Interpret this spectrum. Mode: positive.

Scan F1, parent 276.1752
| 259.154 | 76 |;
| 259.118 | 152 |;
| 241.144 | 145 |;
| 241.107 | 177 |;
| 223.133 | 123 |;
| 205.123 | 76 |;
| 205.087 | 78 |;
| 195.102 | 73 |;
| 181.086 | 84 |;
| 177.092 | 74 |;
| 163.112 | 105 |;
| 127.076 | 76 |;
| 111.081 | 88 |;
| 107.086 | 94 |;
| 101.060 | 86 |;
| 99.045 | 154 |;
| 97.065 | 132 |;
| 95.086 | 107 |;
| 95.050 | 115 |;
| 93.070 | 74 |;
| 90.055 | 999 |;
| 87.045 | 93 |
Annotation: Best ion formula, uncertain: C20H22N+. This spectrum alone may not be enough to confirm it. Much of the strong signal is not assigned to this ion. RT 142 s.

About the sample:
Source given for the study: chemicals
Instrument: Q Exactive Plus
Preparation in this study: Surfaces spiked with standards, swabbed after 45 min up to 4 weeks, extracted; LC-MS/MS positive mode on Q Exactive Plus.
Sample metadata: material: carnitine; setting: Metal surface; time: 10080 min; dose: 100 uM
Project: Swabbing Project Massive Documents data
